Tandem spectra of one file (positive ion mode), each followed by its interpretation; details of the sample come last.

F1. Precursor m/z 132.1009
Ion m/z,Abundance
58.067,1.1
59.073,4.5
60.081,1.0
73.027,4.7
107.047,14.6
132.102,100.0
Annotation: Composition C6H14NO2+; not identified further. Eluted at 0.6 min.

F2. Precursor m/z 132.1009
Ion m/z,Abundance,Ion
58.065,88.5,C3H8N+
59.072,68.3,
60.080,35.4,C3H10N+
73.029,29.0,C3H5O2+
77.038,20.1,
79.052,7.8,C6H7+
80.022,5.3,
93.930,6.3,
103.053,4.6,
107.047,13.1,
116.076,11.3,
117.077,7.3,
132.100,100.0,precursor
Annotation: Ion C6H14NO2+, likely [M+H]+ of C6H13NO2; structure open. Confidence 0.89. Eluted at 0.6 min.
Structure candidates for C6H13NO2 [M+H]+, most likely first: Beta-alanine betaine, C[N+](C)(C)CCC(=O)[O-], p=55%; something else, p=45%

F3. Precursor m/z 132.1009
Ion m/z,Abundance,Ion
58.065,100.0,C3H8N+
59.069,20.1,
60.079,4.9,C3H10N+
65.040,5.4,C5H5+
77.038,17.0,
81.028,6.4,
89.037,8.3,
Annotation: Composition C6H14NO2+; not identified further. A better scan would help confirm this. Confidence 0.98. Eluted at 0.6 min.
Structure candidates, most likely first: Alanine betaine, CC(C(=O)[O-])[N+](C)(C)C as [M+H]+, p=30%; (2-methoxy-2-oxoethyl)-trimethylazanium, COC(=O)C[N+](C)(C)C as [M]+, p=6%; Beta-alanine betaine, C[N+](C)(C)CCC(=O)[O-] as [M+H]+, p=4%; (3-hydroxy-2-oxopropyl)-trimethylazanium, C[N+](C)(C)CC(=O)CO as [M]+, p=3%; something else, p=57%

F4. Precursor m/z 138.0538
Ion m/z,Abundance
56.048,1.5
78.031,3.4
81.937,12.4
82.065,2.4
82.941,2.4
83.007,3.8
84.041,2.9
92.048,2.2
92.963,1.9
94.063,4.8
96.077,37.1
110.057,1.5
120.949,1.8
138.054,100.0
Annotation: Tentative composition C7H8NO2+. Eluted at 0.7 min.

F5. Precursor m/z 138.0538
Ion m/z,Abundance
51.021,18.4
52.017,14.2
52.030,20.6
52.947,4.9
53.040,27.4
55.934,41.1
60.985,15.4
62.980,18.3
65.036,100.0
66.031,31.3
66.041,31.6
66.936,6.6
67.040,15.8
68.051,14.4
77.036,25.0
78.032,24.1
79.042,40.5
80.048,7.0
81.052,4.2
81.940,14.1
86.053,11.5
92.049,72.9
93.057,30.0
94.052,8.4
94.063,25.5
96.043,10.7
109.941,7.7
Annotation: Composition C7H8NO2+; not identified further. A better scan would help confirm this. Much of the strong signal is not assigned to this ion. Eluted at 0.7 min.

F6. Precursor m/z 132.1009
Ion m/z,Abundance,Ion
55.018,10.2,C3H3O+
58.065,100.0,C3H8N+
59.073,72.5,
60.080,49.5,C3H10N+
73.027,23.9,C3H5O2+
74.058,5.7,
77.040,7.4,
92.898,5.8,
106.064,5.0,
107.049,19.5,
108.051,10.9,
132.102,92.5,precursor
Annotation: Ion C6H14NO2+, likely [M+H]+ of C6H13NO2; structure open. Confidence 0.89. Eluted at 0.7 min.
Structure candidates for C6H13NO2 [M+H]+, most likely first: Beta-alanine betaine, C[N+](C)(C)CCC(=O)[O-], p=55%; something else, p=45%

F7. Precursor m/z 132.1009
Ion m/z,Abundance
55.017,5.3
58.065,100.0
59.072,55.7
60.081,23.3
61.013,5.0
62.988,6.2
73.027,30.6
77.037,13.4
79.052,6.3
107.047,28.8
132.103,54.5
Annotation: Precursor loses C3H9N to 73.027. Candidate ion formulas, none certain: C6H14NO2+ (score 0.63, explains 57%). Assuming C6H14NO2+: fragment formulas: 73.027 C3H5O2+, 60.081 C3H10N+, 58.065 C3H8N+, 55.017 C3H3O+. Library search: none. Eluted at 0.8 min.

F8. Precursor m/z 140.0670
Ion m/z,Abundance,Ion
53.042,4.3,
55.931,14.0,
56.940,11.5,
68.974,15.0,
77.039,15.9,
81.041,8.2,
81.053,23.0,
82.065,19.4,C5H8N+
94.054,7.4,
96.077,100.0,C4H11NNa+
97.076,14.6,
114.049,12.9,
122.941,13.1,
123.062,9.4,
Annotation: Tentative composition C5H11NNaO2+. A better scan would help confirm this. Confidence 0.85. Eluted at 0.8 min.

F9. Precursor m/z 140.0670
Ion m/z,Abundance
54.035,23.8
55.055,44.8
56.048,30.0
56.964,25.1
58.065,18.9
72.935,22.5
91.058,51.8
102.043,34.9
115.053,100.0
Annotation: Tentative composition C5H11NNaO2+. A better scan would help confirm this. Much of the strong signal is not assigned to this ion. Eluted at 0.8 min.

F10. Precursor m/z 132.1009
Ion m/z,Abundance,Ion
55.018,12.7,C3H3O+
58.064,100.0,C3H8N+
59.073,65.9,
60.079,12.3,
65.037,5.4,C5H5+
73.028,50.0,C3H5O2+
77.038,16.7,
79.050,9.5,
90.902,9.0,
92.905,9.0,
105.069,5.4,
107.048,24.5,
132.100,87.7,precursor
Annotation: Ion C6H14NO2+, likely [M+H]+ of C6H13NO2; structure open. Confidence 0.88. Eluted at 0.9 min.
Structure candidates for C6H13NO2 [M+H]+, most likely first: Beta-alanine betaine, C[N+](C)(C)CCC(=O)[O-], p=55%; something else, p=45%

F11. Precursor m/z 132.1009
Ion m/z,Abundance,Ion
51.023,6.1,C4H3+
55.017,5.9,C3H3O+
56.962,8.6,
58.065,100.0,C3H8N+
59.073,26.5,
65.039,16.8,C5H5+
77.038,8.2,
116.050,7.9,
117.055,5.8,
Annotation: Ion C6H14NO2+, likely [M+H]+ of C6H13NO2; structure open. Confidence 0.72. Eluted at 1.0 min.
Structure candidates, most likely first: Alanine betaine, CC(C(=O)[O-])[N+](C)(C)C as [M+H]+, p=29%; (2-methoxy-2-oxoethyl)-trimethylazanium, COC(=O)C[N+](C)(C)C as [M]+, p=7%; Beta-alanine betaine, C[N+](C)(C)CCC(=O)[O-] as [M+H]+, p=4%; (3-hydroxy-2-oxopropyl)-trimethylazanium, C[N+](C)(C)CC(=O)CO as [M]+, p=4%; something else, p=56%

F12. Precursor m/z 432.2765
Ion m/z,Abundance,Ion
87.044,11.1,C4H7O2+
89.059,100.0,C4H9O2+
90.063,5.3,
131.066,5.0,
133.084,70.6,C6H13O3+
134.089,11.6,
177.110,36.2,C8H17O4+
179.125,4.3,
265.156,4.2,
354.255,5.2,
415.255,7.4,C18H39O10+
416.274,4.6,
Annotation: [M+NH4]+ of C18H38O10, probably Nonaethylene glycol, OCCOCCOCCOCCOCCOCCOCCOCCOCCO. Class: Organooxygen compounds. Confidence 0.86. Eluted at 1.0 min.
Structure candidates for C18H38O10 [M+NH4]+, most likely first: Nonaethylene glycol, OCCOCCOCCOCCOCCOCCOCCOCCOCCO, p=86%; something else, p=14%

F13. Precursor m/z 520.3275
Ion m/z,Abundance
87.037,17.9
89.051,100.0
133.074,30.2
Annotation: Composition C22H50NO12+; not identified further. A better scan would help confirm this. Much of the strong signal is not assigned to this ion. Eluted at 1.1 min.

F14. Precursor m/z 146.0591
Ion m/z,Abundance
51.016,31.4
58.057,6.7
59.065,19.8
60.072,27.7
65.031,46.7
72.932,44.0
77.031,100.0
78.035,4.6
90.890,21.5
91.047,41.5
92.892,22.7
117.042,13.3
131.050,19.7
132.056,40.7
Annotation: Composition C9H8NO+; not identified further. A better scan would help confirm this. Much of the strong signal is not assigned to this ion. Eluted at 1.1 min.

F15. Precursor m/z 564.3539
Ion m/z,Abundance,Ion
87.041,5.1,
89.058,31.1,C4H9O2+
109.901,2.9,
133.083,10.5,
221.132,4.4,C17H17+
415.260,1.5,
442.264,2.9,
470.245,1.8,
496.015,1.9,
547.333,25.4,C24H51O13+
548.339,15.6,
549.342,6.1,
564.357,100.0,precursor
Annotation: Best structure, with high confidence: dodecaethylene glycol, OCCOCCOCCOCCOCCOCCOCCOCCOCCOCCOCCOCCO (C24H50O13, [M+NH4]+). Class: Organooxygen compounds. A better scan would help confirm this. Confidence 0.90. Eluted at 1.1 min.
Structure candidates for C24H50O13 [M+NH4]+, most likely first: dodecaethylene glycol, OCCOCCOCCOCCOCCOCCOCCOCCOCCOCCOCCOCCO, p=90%; something else, p=10%

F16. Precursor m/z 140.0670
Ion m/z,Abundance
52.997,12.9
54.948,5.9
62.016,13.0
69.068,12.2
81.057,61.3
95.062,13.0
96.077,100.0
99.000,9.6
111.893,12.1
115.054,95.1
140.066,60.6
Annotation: Precursor loses CO2 to 96.077. Formula: undetermined. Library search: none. Eluted at 1.1 min.

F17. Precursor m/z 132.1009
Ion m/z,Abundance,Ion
51.023,7.6,C4H3+
58.065,100.0,C3H8N+
59.071,4.5,
65.015,8.9,
77.037,12.6,
91.054,11.7,
119.034,4.6,
Annotation: Composition C6H14NO2+; not identified further. A better scan would help confirm this. Confidence 0.98. Eluted at 1.1 min.
Structure candidates, most likely first: Alanine betaine, CC(C(=O)[O-])[N+](C)(C)C as [M+H]+, p=26%; (2-methoxy-2-oxoethyl)-trimethylazanium, COC(=O)C[N+](C)(C)C as [M]+, p=5%; Beta-alanine betaine, C[N+](C)(C)CCC(=O)[O-] as [M+H]+, p=4%; (3-hydroxy-2-oxopropyl)-trimethylazanium, C[N+](C)(C)CC(=O)CO as [M]+, p=3%; something else, p=62%

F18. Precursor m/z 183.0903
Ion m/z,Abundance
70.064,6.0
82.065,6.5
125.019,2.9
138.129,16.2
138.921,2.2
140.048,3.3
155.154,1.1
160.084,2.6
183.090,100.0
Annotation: Composition C12H11N2+; not identified further. A better scan would help confirm this. Eluted at 1.2 min.

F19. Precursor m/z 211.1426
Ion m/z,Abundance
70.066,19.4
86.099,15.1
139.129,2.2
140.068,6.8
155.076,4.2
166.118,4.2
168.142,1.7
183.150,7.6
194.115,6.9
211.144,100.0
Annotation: Tentatively Cyclo(proline-leucine), CC(C)CC1NC(=O)C2CCCN2C1=O or a related isomer (C11H18N2O2, [M+H]+). Eluted at 1.2 min.

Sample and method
Sample origin: Antarctic bacteria
Mass spectrometer: Agilent QTOF
Treatment: sodium nitroprusside (SNP)
Medium: SCA
Project: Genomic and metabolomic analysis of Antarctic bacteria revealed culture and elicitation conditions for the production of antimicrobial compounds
